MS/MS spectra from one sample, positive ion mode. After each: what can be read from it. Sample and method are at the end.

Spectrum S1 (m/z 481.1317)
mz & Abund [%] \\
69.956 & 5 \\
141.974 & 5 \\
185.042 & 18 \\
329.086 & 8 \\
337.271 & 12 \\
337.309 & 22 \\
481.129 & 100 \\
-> Ion formula C20H26NaO12+; adduct and structure open. This scan alone may not settle the call. RT = 287 s

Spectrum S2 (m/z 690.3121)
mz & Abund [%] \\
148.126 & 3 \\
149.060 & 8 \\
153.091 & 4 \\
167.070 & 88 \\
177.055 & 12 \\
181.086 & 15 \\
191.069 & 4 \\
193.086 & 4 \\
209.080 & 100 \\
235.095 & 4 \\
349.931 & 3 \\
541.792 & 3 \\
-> C35H48NO13+; most likely C35H44O13 as [M+NH4]+. No structure assigned. Estimated probability 0.90. RT = 285 s.
Assigned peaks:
- 209.080 = C11H13O4+
- 193.086 = C11H13O3+
- 181.086 = C10H13O3+
- 177.055 = C10H9O3+
- 167.070 = C9H11O3+
- 149.060 = C9H9O2+

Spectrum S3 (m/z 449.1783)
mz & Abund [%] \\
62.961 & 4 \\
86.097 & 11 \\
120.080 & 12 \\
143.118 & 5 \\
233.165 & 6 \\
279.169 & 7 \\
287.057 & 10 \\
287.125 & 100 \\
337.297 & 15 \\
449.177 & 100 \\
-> Neutral losses: C6H10O5 to 287.125. Fragments with one fitting formula: 143.118 C7H15N2O+, 120.080 C8H10N+, 86.097 C5H12N+. Formula candidates: C19H25N6O7+ 0.10. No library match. RT = 278 s

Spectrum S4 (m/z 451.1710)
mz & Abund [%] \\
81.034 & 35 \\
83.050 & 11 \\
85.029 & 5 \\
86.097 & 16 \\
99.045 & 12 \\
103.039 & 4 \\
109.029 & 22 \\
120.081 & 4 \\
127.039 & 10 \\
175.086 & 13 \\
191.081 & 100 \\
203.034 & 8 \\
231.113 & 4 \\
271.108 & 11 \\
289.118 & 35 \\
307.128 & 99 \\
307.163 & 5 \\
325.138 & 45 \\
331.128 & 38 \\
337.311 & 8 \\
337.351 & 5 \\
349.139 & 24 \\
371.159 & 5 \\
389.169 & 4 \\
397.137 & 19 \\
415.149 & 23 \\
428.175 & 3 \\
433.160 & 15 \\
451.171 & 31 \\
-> Neutral losses: H2O to 433.160, 2 H2O to 415.149, C6H10O5 to 289.118, C6H12O6 to 271.108. Formula candidates: C21H27N2O9+ 0.79. Top candidate: [M+H]+ of C21H26N2O9. If C21H27N2O9+: assigned ions: 433.160 C21H25N2O8+, 415.149 C21H23N2O7+, 371.159 C20H23N2O5+, 349.139 C17H21N2O6+, 331.128 C17H19N2O5+, 325.138 C15H21N2O6+, 307.128 C15H19N2O5+, 289.118 C15H17N2O4+, 271.108 C15H15N2O3+, 203.034 C11H7O4+, 191.081 C10H11N2O2+, 175.086 C10H11N2O+, 127.039 C6H7O3+, 120.081 C8H10N+, 109.029 C6H5O2+, 103.039 C4H7O3+, 99.045 C5H7O2+, 86.097 C5H12N+, 85.029 C4H5O2+, 83.050 C5H7O+, 81.034 C5H5O+. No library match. RT = 266 s

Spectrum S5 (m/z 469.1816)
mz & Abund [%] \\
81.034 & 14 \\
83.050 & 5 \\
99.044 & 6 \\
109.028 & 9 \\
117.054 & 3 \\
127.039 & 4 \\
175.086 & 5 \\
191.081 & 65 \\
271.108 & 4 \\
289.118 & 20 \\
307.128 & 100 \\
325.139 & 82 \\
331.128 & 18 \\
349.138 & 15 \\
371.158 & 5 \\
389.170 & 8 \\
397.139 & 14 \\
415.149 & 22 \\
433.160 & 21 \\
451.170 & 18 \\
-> Ion formula probably C21H29N2O10+. Estimated probability 0.85. RT = 266 s.
Assigned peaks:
- 451.170 = C21H27N2O9+ (loss of H2O)
- 433.160 = C21H25N2O8+ (loss of 2 H2O)
- 415.149 = C21H23N2O7+ (loss of 3 H2O)
- 397.139 = C21H21N2O6+ (loss of H8O4)
- 389.170 = C20H25N2O6+ (loss of CH4O4)
- 349.138 = C17H21N2O6+ (loss of C4H8O4)
- 331.128 = C17H19N2O5+ (loss of C4H10O5)
- 325.139 = C15H21N2O6+ (loss of C6H8O4)
- 307.128 = C15H19N2O5+ (loss of C6H10O5)
- 289.118 = C15H17N2O4+ (loss of C6H12O6)
- 271.108 = C15H15N2O3+ (loss of C6H14O7)
- 191.081 = C10H11N2O2+
- 175.086 = C10H11N2O+
- 127.039 = C6H7O3+
- 109.028 = C6H5O2+
- 99.044 = C5H7O2+
- 83.050 = C5H7O+
- 81.034 = C5H5O+

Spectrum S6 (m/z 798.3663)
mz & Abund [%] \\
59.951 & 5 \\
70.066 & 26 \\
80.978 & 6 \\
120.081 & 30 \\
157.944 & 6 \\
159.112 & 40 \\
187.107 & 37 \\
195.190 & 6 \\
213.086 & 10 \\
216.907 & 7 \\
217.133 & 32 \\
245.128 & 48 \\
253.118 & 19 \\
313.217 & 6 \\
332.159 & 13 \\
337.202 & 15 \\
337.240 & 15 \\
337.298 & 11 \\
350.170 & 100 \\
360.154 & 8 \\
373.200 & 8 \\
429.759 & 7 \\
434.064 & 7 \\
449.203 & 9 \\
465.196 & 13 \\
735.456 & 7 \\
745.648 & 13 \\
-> Fragments with one fitting formula: 120.081 C8H10N+, 70.066 C4H8N+. No formula scored well. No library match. RT = 292 s

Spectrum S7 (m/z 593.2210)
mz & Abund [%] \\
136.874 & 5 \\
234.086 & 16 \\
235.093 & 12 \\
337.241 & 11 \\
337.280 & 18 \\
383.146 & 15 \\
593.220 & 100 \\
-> Ion formula C27H38NaO13+; adduct and structure open. Likely class: Lignan glycosides. Estimated probability 0.98. RT = 270 s.
Assigned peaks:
- 593.220 = C27H38NaO13+ (precursor)
- 383.146 = C20H24NaO6+
- 235.093 = C11H16NaO4+
- 234.086 = C11H15NaO4+•

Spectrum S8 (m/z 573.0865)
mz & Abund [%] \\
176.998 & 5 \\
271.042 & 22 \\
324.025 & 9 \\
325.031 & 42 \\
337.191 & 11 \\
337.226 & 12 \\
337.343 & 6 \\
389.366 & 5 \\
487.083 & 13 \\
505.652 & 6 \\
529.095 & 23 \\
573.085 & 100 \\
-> Tentatively Quercetin 3-O-malonylglucoside, O=C(O)CC(=O)OCC1OC(Oc2c(-c3ccc(O)c(O)c3)oc3cc(O)cc(O)c3c2=O)C(O)C(O)C1O or a related isomer (C24H22O15, [M+Na]+). Likely class: Flavonoids. Estimated probability 0.53. RT = 282 s.
Ranked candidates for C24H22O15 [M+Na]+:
- Quercetin 3-O-malonylglucoside, O=C(O)CC(=O)OCC1OC(Oc2c(-c3ccc(O)c(O)c3)oc3cc(O)cc(O)c3c2=O)C(O)C(O)C1O: 0.53
- O=C(O)CC(=O)OC1C(O)C(CO)OC(Oc2c(-c3ccc(O)c(O)c3)oc3cc(O)cc(O)c3c2=O)C1O: 0.07
- O=C(O)CC(=O)OC1C(Oc2c(-c3ccc(O)c(O)c3)oc3cc(O)cc(O)c3c2=O)OC(CO)C(O)C1O: 0.05
- none of these: 0.35
Assigned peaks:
- 573.085 = C24H22NaO15+ (precursor)
- 529.095 = C23H22NaO13+ (loss of CO2)
- 487.083 = C21H20NaO12+ (loss of C3H2O3)
- 325.031 = C15H10NaO7+
- 324.025 = C15H9NaO7+•
- 271.042 = C9H12NaO8+

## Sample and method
Organism: Ficus carica
Mass spectrometer: Orbitrap Fusion
Material: stem
Setting: botanical garden, adult live plants
Data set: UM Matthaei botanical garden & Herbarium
